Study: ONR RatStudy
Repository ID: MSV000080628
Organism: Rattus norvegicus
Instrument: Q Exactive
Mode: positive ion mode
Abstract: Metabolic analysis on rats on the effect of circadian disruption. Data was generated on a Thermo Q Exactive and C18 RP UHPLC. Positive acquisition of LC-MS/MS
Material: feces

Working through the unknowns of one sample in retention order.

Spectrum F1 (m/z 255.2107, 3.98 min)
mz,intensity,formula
255.2109,100,precursor
159.1170,18,C12H15+ loss of C7H12
173.1327,11,C13H17+ loss of C6H10
81.0701,11,C6H9+ loss of C13H18
145.1013,9,C11H13+ loss of C8H14
95.0857,9,C7H11+ loss of C12H16
213.0966,8,
147.1170,8,C11H15+ loss of C8H12
109.1013,7,C8H13+ loss of C11H14
204.0911,7,
56.9653,7,
105.0700,6,C8H9+ loss of C11H18
190.0930,5,
107.0854,5,C8H11+ loss of C11H16
133.1011,5,C10H13+ loss of C9H14
121.1012,5,C9H13+ loss of C10H14
180.0804,4,
131.0856,4,C10H11+ loss of C9H16
ID: Tentative composition C19H27+. Estimated probability 0.74.
Candidates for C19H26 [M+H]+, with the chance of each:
0.21 CC12CCCC=C1CCC1C2=CCC2(C)C=CCC12
0.04 C=C1CCC2=C(CCC3C2=CCC2(C)CCCC32)C1
0.75 something else

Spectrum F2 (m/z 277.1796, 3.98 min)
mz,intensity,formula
277.1797,100,precursor
231.1746,52,C16H23O+ loss of CH2O2
123.0806,43,C8H11O+ loss of C9H14O2
121.1013,25,C9H13+ loss of C8H12O3
109.0649,24,C7H9O+ loss of C10H16O2
213.1640,20,C16H21+ loss of CH2O2 + H2O
139.1119,10,C9H15O+ loss of C8H10O2
97.0649,9,C6H9O+ loss of C11H16O2
232.1781,9,
173.1327,8,C13H17+ loss of C4H8O3
111.0806,6,C7H11O+ loss of C10H14O2
95.0856,6,C7H11+ loss of C10H14O3
149.0963,5,C10H13O+ loss of C7H12O2
167.1069,5,C10H15O2+ loss of C7H10O
121.0650,4,C8H9O+ loss of C9H16O2
131.0856,4,C10H11+ loss of C7H14O3
214.1669,4,
259.1692,4,C17H23O2+ loss of H2O
ID: Tentatively 13-Keto-8(14)-Podocarpen-18-oic acid, CC1(C(=O)O)CCCC2(C)C3CCC(=O)C=C3CCC12 (C17H24O3, [M+H]+). Estimated probability 0.61.
Candidates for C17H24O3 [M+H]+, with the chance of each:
0.61 13-Keto-8(14)-Podocarpen-18-oic acid, CC1(C(=O)O)CCCC2(C)C3CCC(=O)C=C3CCC12
0.04 CC1(C(=O)O)CCC2C(CCC3=CC(=O)CCC32C)C1
0.03 CC(C)=C1CC(C)(C(=O)O)C23CCCC12CC(=O)CC3
0.32 something else

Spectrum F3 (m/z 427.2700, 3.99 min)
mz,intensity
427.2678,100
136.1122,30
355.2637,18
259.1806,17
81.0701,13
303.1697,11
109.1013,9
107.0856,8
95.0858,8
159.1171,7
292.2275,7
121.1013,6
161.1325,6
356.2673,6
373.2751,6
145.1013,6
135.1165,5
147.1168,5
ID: Small ions: 161.1325 C12H17+, 159.1171 C12H15+, 147.1168 C11H15+, 145.1013 C11H13+, 136.1122 C9H14N+, 135.1165 C10H15+, 121.1013 C9H13+, 109.1013 C8H13+, 107.0856 C8H11+, 95.0858 C7H11+, 81.0701 C6H9+. Formula candidates: C24H35N4O3+ 0.09. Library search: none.

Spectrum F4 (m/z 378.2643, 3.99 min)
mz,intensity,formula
269.1899,100,C19H25O+ loss of C3H11NO3
315.1956,74,C20H27O3+ loss of C2H9NO
251.1796,43,C19H23+ loss of C3H13NO4
270.1934,30,
316.1990,23,
297.1843,15,C20H25O2+ loss of C2H11NO2
195.1169,12,C15H15+ loss of C7H21NO4
252.1827,12,
337.1768,11,
81.0702,9,C6H9+
95.0855,8,C7H11+
109.1013,8,C8H13+
317.2077,8,
175.1117,6,C12H15O+
333.2070,6,C20H29O4+ loss of C2H7N
360.2537,6,C22H34NO3+ loss of H2O
339.1560,5,
267.1750,4,C19H23O+ loss of C3H13NO3
ID: Ion C22H36NO4+, likely [M+NH4]+ of C22H32O4; structure open. Estimated probability 0.85.

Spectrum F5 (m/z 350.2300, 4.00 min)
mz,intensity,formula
269.1899,100,C19H25O+ loss of CH7NO3
315.1955,75,C20H27O3+ loss of H2O + NH3
251.1795,36,C19H23+ loss of CH9NO4
270.1932,22,
316.1988,17,
297.1844,15,C20H25O2+ loss of 2 H2O + NH3
305.2105,12,C19H29O3+ loss of CH3NO
195.1169,10,
287.2003,10,C19H27O2+ loss of CH5NO2
252.1829,8,
201.1276,7,C14H17O+ loss of C6H15NO3
175.1119,5,C12H15O+ loss of C8H17NO3
259.2054,5,C18H27O+ loss of C2H5NO3
173.1327,5,C13H17+ loss of C7H15NO4
213.1277,5,
109.1013,4,C8H13+
ID: Tentatively CC(C)(O)c1ccc2c(c1)C(O)CC1C(C)(C(=O)O)CCCC21C or a related isomer (C20H28O4, [M+NH4]+). Estimated probability 0.64.
Candidates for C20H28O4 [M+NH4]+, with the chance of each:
0.28 CC(C)(O)c1ccc2c(c1)C(O)CC1C(C)(C(=O)O)CCCC21C
0.12 CC(CO)c1ccc2c(c1)C(O)CC1C(C)(C(=O)O)CCCC21C
0.05 1beta,7beta-Dihydroxydehydroabietic acid, CC(C)c1ccc2c(c1)C(O)CC1C(C)(C(=O)O)CCC(O)C21C
0.03 CC(C)(O)c1ccc2c(c1)CCC1C(C)(C(=O)O)CCC(O)C21C
0.03 CC(O)(CO)c1ccc2c(c1)CCC1C(C)(C(=O)O)CCCC21C
0.49 something else

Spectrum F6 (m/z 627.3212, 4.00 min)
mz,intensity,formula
150.0916,100,C9H12NO+
275.1754,77,C16H23N2O2+
293.1857,35,C16H25N2O3+
168.1021,26,C9H14NO2+
166.0687,26,C9H12NS+
210.0585,26,C10H12NO2S+
313.1793,24,
335.1423,23,
168.0481,19,C8H10NOS+
126.0914,19,C7H12NO+
233.1652,16,C14H21N2O+
276.1788,14,
108.0809,12,C7H10N+
291.1525,9,C16H23N2OS+
185.0964,6,C13H13O+
151.0951,6,
83.0858,6,C6H11+
180.1024,6,C10H14NO2+
ID: Tentative composition C33H47N4O6S+. Estimated probability 0.81.

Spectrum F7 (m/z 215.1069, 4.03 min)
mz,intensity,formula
105.0700,100,C8H9+ loss of C6H6O2
137.0598,66,C8H9O2+ loss of C6H6
215.1072,26,precursor
106.0733,9,
138.0632,6,
123.0444,4,C7H7O2+ loss of C7H8
ID: Tentatively Dihydropinosylvin, Oc1cc(O)cc(CCc2ccccc2)c1 or a related isomer (C14H14O2, [M+H]+). Class: Stilbenes. Estimated probability 0.51.
Candidates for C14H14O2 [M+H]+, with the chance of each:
0.30 Phenylethyl resorcinol, CC(c1ccccc1)c1ccc(O)cc1O
0.15 Dihydropinosylvin, Oc1cc(O)cc(CCc2ccccc2)c1
0.05 2-(1-phenylethyl)benzene-1,3-diol, CC(c1ccccc1)c1c(O)cccc1O
0.50 something else

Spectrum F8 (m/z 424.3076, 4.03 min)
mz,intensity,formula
353.2480,100,C24H33O2+ loss of H9NO3
371.2584,91,C24H35O3+ loss of 2 H2O + NH3
335.2373,39,C24H31O+ loss of H11NO4
372.2624,26,
354.2516,25,
132.0116,16,
424.3059,15,precursor
389.2696,15,C24H37O4+ loss of H2O + NH3
229.1594,13,C16H21O+ loss of C8H21NO4
107.0856,13,C8H11+
95.0855,13,C7H11+
157.1012,13,C12H13+
81.0702,13,C6H9+
211.1482,12,C16H19+
119.0857,11,C9H11+
159.1170,11,C12H15+
133.1014,10,C10H13+
336.2408,10,
ID: Likely 3-Dehydrocholic acid, CC(CCC(=O)O)C1CCC2C3C(O)CC4CC(=O)CCC4(C)C3CC(O)C12C or a close isomer (C24H38O5, [M+NH4]+). Class: Steroids and steroid derivatives. A better scan would help confirm this. Estimated probability 0.78.
Candidates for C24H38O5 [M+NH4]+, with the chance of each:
0.48 3-Dehydrocholic acid, CC(CCC(=O)O)C1CCC2C3C(O)CC4CC(=O)CCC4(C)C3CC(O)C12C
0.05 6alpha,7alpha-Dihydroxy-3-oxo-5beta-cholan-24-oic Acid, CC(CCC(=O)O)C1CCC2C3C(O)C(O)C4CC(=O)CCC4(C)C3CCC12C
0.05 6beta,12alpha-Dihydroxy-3-oxo-5beta-cholan-24-oic Acid, CC(CCC(=O)O)C1CCC2C3CC(O)C4CC(=O)CCC4(C)C3CC(O)C12C
0.04 CC(CCC(=O)O)C1CCC2C3CCC4CC(O)CC(=O)C4(C)C3CC(O)C12C
0.38 something else

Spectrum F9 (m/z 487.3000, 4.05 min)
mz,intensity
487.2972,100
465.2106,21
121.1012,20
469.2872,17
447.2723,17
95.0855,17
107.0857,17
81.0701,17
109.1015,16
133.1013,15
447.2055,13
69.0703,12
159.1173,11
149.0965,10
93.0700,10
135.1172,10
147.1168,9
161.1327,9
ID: Small ions: 161.1327 C12H17+, 159.1173 C12H15+, 147.1168 C11H15+, 135.1172 C10H15+, 133.1013 C10H13+, 121.1012 C9H13+, 109.1015 C8H13+, 107.0857 C8H11+, 95.0855 C7H11+, 93.0700 C7H9+, 81.0701 C6H9+, 69.0703 C5H9+. No formula scored well. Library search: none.

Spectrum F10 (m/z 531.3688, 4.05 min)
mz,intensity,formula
531.3688,100,precursor
463.2361,9,
513.3596,6,C32H49O5+ loss of H2O
180.1030,6,
107.0861,6,C8H11+
109.1013,5,C8H13+
363.2549,3,C22H35O4+ loss of C10H16O2
445.2276,3,
145.1021,3,C11H13+
121.1015,3,C9H13+
168.1023,3,
122.0273,2,
345.2443,2,C22H33O3+ loss of C10H18O3
95.0857,2,C7H11+
81.0703,2,C6H9+
135.1176,2,C10H15+
147.1178,2,C11H15+
105.0703,2,C8H9+
ID: Tentative composition C32H51O6+. A better scan would help confirm this. Estimated probability 0.69.

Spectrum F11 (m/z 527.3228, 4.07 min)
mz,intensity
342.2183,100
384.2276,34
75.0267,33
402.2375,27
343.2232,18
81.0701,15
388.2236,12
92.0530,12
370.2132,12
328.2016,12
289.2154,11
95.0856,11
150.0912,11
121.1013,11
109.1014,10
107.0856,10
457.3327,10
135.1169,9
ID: Small ions: 135.1169 C10H15+, 121.1013 C9H13+, 109.1014 C8H13+, 107.0856 C8H11+, 95.0856 C7H11+, 81.0701 C6H9+. No formula scored well. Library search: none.

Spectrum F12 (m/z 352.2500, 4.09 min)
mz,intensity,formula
271.2055,100,C19H27O+ loss of CH7NO3
201.1639,89,C15H21+ loss of C5H13NO4
269.1898,85,C19H25O+ loss of CH9NO3
287.2000,76,C19H27O2+ loss of CH7NO2
317.2108,69,C20H29O3+ loss of H2O + NH3
145.1015,58,C11H13+
253.1951,55,C19H25+ loss of CH9NO4
289.2157,51,C19H29O2+ loss of CH5NO2
159.1171,49,C12H15+ loss of C8H19NO4
95.0856,45,C7H11+
121.1012,44,C9H13+
221.1544,44,C14H21O2+ loss of C6H13NO2
333.2066,43,
107.0856,39,C8H11+
175.1484,37,C13H19+ loss of C7H15NO4
199.1485,37,
305.2112,36,C19H29O3+ loss of CH5NO
197.1324,36,
ID: Tentative composition C20H34NO4+. Estimated probability 0.72.

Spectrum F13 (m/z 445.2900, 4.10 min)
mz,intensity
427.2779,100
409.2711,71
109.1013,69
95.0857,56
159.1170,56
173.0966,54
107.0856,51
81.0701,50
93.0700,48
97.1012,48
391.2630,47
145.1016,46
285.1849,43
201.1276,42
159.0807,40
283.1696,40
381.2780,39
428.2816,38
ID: Mass differences fit H2O to 427.2779, 2 H2O to 409.2711. Formula candidates: C22H41N2O7+ 0.65. The first would be C22H40N2O7 as [M+H]+. Under C22H41N2O7+: assigned ions: 427.2779 C22H39N2O6+, 409.2711 C22H37N2O5+, 285.1849 C19H25O2+, 283.1696 C19H23O2+, 201.1276 C14H17O+, 173.0966 C12H13O+, 159.1170 C12H15+, 159.0807 C11H11O+, 145.1016 C11H13+, 109.1013 C8H13+, 107.0856 C8H11+, 97.1012 C7H13+, 95.0857 C7H11+, 93.0700 C7H9+, 81.0701 C6H9+. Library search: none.

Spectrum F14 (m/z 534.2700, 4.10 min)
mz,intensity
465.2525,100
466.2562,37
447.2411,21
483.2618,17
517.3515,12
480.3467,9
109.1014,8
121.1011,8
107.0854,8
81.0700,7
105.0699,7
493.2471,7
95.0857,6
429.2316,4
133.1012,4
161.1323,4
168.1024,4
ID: Small ions: 121.1011 C9H13+, 109.1014 C8H13+, 107.0854 C8H11+, 105.0699 C8H9+, 95.0857 C7H11+, 81.0700 C6H9+. Formula candidates: C28H40NO9+ 0.24. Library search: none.

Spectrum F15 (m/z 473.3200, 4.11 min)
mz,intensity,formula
473.3252,100,precursor
180.1021,88,
431.2768,38,C24H40NaO5+ loss of C3H6
109.1014,16,C8H13+
432.2799,16,
81.0703,14,C6H9+
95.0857,13,C7H11+
121.1013,13,C9H13+
181.1057,12,
107.0858,12,C8H11+
119.0860,11,C9H11+
133.1013,11,C10H13+
145.1009,10,C11H13+
135.1171,9,C10H15+
154.1233,9,
159.1173,9,C12H15+
149.0965,8,C10H13O+
93.0702,8,C7H9+
ID: Ion C27H46NaO5+, likely [M+Na]+ of C27H46O5; structure open. Estimated probability 0.72.
Candidates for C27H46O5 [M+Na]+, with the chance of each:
0.14 CC(C)OC(=O)CCC(C)C1CCC2C3C(O)C(O)C4CC(O)CCC4(C)C3CCC12C
0.03 CCCOC(=O)CCC(C)C1CCC2C3C(O)CC4CC(O)CCC4(C)C3CC(O)C12C
0.83 something else

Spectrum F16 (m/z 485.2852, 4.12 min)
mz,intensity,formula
485.2865,100,precursor
467.2767,22,C27H40NaO5+ loss of H2O
468.2803,7,
413.3053,6,
77.0225,3,C2H5O3+
431.3152,3,
159.1170,3,C12H15+
109.1012,3,C8H13+
75.0266,3,
81.0703,2,C6H9+
180.1024,2,
95.0857,2,C7H11+
107.0856,2,C8H11+
145.1013,2,C11H13+
121.1011,2,C9H13+
161.1321,2,C12H17+
432.3171,2,
133.1010,2,C10H13+
ID: Ion C27H42NaO6+, likely [M+Na]+ of C27H42O6; structure open. A better scan would help confirm this. Estimated probability 0.78.

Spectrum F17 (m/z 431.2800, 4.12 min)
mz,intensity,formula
431.2780,100,precursor
413.3068,54,
95.0857,34,C7H11+
159.1173,33,C12H15+
147.1170,28,C11H15+
109.1013,26,C8H13+
81.0701,25,C6H9+
107.0856,24,C8H11+
121.1015,24,C9H13+
161.1327,23,C12H17+
414.3100,20,
145.1015,20,C11H13+
395.2941,18,
113.0961,16,C7H13O+
133.1012,16,C10H13+
173.1326,16,C13H17+
135.1169,15,C10H15+
93.0698,15,C7H9+
ID: Ion C24H40NaO5+, likely [M+Na]+ of C24H40O5; structure open. Estimated probability 0.85.
Candidates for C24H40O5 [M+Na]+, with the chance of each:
0.23 cholic acid, CC(CCC(=O)O)C1CCC2C3C(O)CC4CC(O)CCC4(C)C3CC(O)C12C
0.05 CC(C(=O)OCCO)C1CCC2C3C(O)CC4CC(O)CCC4(C)C3CCC12C
0.04 3alpha,11beta,12beta-Trihydroxy-5beta-cholan-24-oic Acid, CC(CCC(=O)O)C1CCC2C3CCC4CC(O)CCC4(C)C3C(O)C(O)C12C
0.04 6a,12a-Dihydroxylithocholic acid, CC(CCC(=O)O)C1CCC2C3CC(O)C4CC(O)CCC4(C)C3CC(O)C12C
0.03 1,3,12-Trihydroxycholan-24-oic acid, CC(CCC(=O)O)C1CCC2C3CCC4CC(O)CC(O)C4(C)C3CC(O)C12C
0.61 something else

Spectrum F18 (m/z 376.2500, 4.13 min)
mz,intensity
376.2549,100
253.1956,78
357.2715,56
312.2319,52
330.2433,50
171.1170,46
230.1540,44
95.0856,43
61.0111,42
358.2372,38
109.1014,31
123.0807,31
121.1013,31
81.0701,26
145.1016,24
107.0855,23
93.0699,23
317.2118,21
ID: Mass differences fit CH2O2 to 330.2433. Small ions: 171.1170 C13H15+, 145.1016 C11H13+, 121.1013 C9H13+, 109.1014 C8H13+, 107.0855 C8H11+, 95.0856 C7H11+, 93.0699 C7H9+, 81.0701 C6H9+. No formula scored well. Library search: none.

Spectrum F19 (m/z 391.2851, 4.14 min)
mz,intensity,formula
355.2637,100,C24H35O2+ loss of 2 H2O
149.0236,54,C8H5O3+
356.2671,30,
181.1225,18,C11H17O2+
159.1171,18,C12H15+
373.2742,17,C24H37O3+ loss of H2O
121.1012,14,C9H13+
95.0856,13,C7H11+
81.0701,12,C6H9+
173.1326,12,C13H17+
147.1171,11,C11H15+
71.0859,11,C5H11+
337.2531,11,C24H33O+ loss of 3 H2O
107.0857,10,C8H11+
213.1644,10,C16H21+ loss of C8H18O4
105.0701,9,C8H9+
145.1013,9,C11H13+
133.1013,9,C10H13+
ID: Likely 12-Ketolithocholic acid, CC(CCC(=O)O)C1CCC2C3CCC4CC(O)CCC4(C)C3CC(=O)C12C or a close isomer (C24H38O4, [M+H]+). Estimated probability 0.71.
Candidates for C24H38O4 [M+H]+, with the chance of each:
0.14 12-Ketolithocholic acid, CC(CCC(=O)O)C1CCC2C3CCC4CC(O)CCC4(C)C3CC(=O)C12C
0.12 3beta-Hydroxy-11-oxo-5beta-cholan-24-oic Acid, CC(CCC(=O)O)C1CCC2C3CCC4CC(O)CCC4(C)C3C(=O)CC12C
0.06 3alpha,7beta-Dihydroxy-5beta-chol-22-en-24-oic Acid, CC(C=CC(=O)O)C1CCC2C3C(O)CC4CC(O)CCC4(C)C3CCC12C
0.05 7beta-Hydroxy-12-oxo-5beta-cholan-24-oic Acid, CC(CCC(=O)O)C1CCC2C3C(O)CC4CCCCC4(C)C3CC(=O)C12C
0.63 something else

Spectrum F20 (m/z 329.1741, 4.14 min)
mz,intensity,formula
329.1748,100,precursor
201.0911,62,C13H13O2+ loss of C7H12O2
298.1310,24,
268.1207,17,
227.1071,10,C15H15O2+ loss of C5H10O2
238.1104,9,
202.0946,8,
213.0911,8,C14H13O2+ loss of C6H12O2
283.1690,8,C19H23O2+ loss of CH2O2
241.1589,7,C17H21O+ loss of C3H4O3
95.0856,5,C7H11+
269.1246,3,
ID: Ion C20H25O4+, likely [M+H]+ of C20H24O4; structure open. Estimated probability 0.81.
Candidates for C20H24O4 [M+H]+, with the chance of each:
0.19 CC1OC(=O)c2cc3c(cc21)CCC1C(C)(C(=O)O)CCCC31C
0.81 something else

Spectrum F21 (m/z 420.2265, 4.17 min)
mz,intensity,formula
295.1437,100,C18H19N2O2+ loss of C7H11NO
166.0865,62,C9H12NO2+
130.0653,34,C9H8N+
180.1021,20,C10H14NO2+
296.1470,19,
291.1699,14,C16H23N2O3+ loss of C9H7N
71.0859,8,C5H11+
303.1698,7,C17H23N2O3+ loss of C8H7N
167.0896,6,
149.0237,6,C8H5O3+
132.0115,6,
81.0702,6,C6H9+
420.2217,5,
162.0587,5,
109.1013,5,C8H13+
95.0856,5,C7H11+
ID: Ion C25H30N3O3+, likely [M+H]+ of C25H29N3O3; structure open. Estimated probability 0.79.

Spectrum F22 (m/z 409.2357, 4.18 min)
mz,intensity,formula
409.2353,100,precursor
355.2639,22,
159.1172,8,C12H15+
121.1012,8,C9H13+
373.2755,8,
81.0702,7,C6H9+
107.0855,6,C8H11+
135.1168,6,C10H15+
93.0700,6,C7H9+
356.2660,6,
147.1167,5,C11H15+
109.1012,5,C8H13+
354.2502,5,
95.0855,5,C7H11+
145.1012,4,C11H13+
161.1328,4,C12H17+
119.0856,4,C9H11+
247.2052,4,C17H27O+ loss of C7H7NaO3
ID: Tentative composition C24H34NaO4+. Estimated probability 0.60.

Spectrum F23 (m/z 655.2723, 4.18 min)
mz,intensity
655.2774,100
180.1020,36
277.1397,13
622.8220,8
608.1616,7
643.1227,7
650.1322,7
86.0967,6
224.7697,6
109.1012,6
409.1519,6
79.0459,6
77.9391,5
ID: Small ions: 109.1012 C8H13+, 86.0967 C5H12N+. No formula scored well. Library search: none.

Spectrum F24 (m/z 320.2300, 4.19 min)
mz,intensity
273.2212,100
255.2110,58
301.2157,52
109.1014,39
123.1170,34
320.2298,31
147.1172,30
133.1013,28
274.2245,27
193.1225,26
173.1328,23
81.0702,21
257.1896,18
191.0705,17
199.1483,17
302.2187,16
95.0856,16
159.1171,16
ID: The ion is C20H31O3+. What was isolated is the M+1 isotope of that ion. Estimated probability 0.91.

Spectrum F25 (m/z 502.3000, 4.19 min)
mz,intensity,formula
502.2965,100,precursor
109.1013,12,C8H13+
121.1011,12,C9H13+
107.0858,12,C8H11+
95.0857,11,C7H11+
130.0869,11,C6H12NO2+
133.1010,9,C10H13+
119.0855,9,C9H11+
123.1166,8,C9H15+
81.0700,7,C6H9+
93.0698,7,C7H9+
159.1166,7,C12H15+
84.0809,6,C5H10N+
173.1326,5,C13H17+
105.0693,5,C8H9+
135.1168,4,C10H15+
149.0962,4,C10H13O+
111.0803,3,C7H11O+
ID: Ion C27H45NNaO4S+, likely [M+Na]+ of C27H45NO4S; structure open. This ion alone may not settle the call. Estimated probability 0.76.
